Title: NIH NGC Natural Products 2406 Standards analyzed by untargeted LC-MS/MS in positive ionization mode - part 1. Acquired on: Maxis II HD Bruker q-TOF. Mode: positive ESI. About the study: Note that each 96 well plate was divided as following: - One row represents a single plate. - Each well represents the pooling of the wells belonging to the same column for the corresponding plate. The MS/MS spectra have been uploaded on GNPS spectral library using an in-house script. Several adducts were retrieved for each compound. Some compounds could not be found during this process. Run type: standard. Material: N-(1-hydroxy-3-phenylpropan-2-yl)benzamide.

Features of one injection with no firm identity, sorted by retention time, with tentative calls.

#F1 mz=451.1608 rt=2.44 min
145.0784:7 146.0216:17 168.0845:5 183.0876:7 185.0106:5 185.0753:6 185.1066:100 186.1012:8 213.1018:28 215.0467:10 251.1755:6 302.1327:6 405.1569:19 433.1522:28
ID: Tentatively CC1(C)C(=O)N2c3ccccc3C(O)(CC(C(=O)O)n3cnc4ccccc4c3=O)C2N1O (C23H22N4O6, [M+H]+). This scan alone may not settle the call. Confidence 0.58.
Fragment ions: 433.1522 C23H21N4O5+ (loss of H2O); 405.1569 C22H21N4O4+ (loss of CH2O2); 213.1018 C13H13N2O+; 186.1012 C11H12N3+; 185.1066 C12H13N2+; 185.0753 C4H13N2O6+
Chance of each structure for C23H22N4O6 [M+H]+: CC1(C)C(=O)N2c3ccccc3C(O)(CC(C(=O)O)n3cnc4ccccc4c3=O)C2N1O, p=0.58; none of these, p=0.42

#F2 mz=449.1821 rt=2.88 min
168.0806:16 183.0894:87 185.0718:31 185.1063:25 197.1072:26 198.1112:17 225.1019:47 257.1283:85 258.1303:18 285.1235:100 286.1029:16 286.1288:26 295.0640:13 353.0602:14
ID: Tentatively Tryptoquivaline P, COC(=O)C(CC1(O)c2ccccc2N2C(=O)C(C)(C)NC21)n1cnc2ccccc2c1=O (C24H24N4O5, [M+H]+). Likely class: Carboxylic acids and derivatives. Confidence 0.64.
Fragment ions: 285.1235 C16H17N2O3+; 257.1283 C15H17N2O2+; 225.1019 C14H13N2O+; 197.1072 C13H13N2+; 185.1063 C12H13N2+; 185.0718 C11H9N2O+; 168.0806 C12H10N+
Chance of each structure for C24H24N4O5 [M+H]+: Tryptoquivaline P, COC(=O)C(CC1(O)c2ccccc2N2C(=O)C(C)(C)NC21)n1cnc2ccccc2c1=O, p=0.64; none of these, p=0.36

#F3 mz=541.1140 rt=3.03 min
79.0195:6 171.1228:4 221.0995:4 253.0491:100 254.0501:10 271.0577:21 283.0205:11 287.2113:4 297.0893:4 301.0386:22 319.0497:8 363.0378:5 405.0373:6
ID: Composition C30H21O10+; not identified further. Likely class: Flavonoids. This scan alone may not settle the call. Confidence 0.96.
Fragment ions: 363.0378 C16H11O10+; 297.0893 C21H13O2+; 271.0577 C15H11O5+; 253.0491 C15H9O4+; 79.0195 C5H3O+
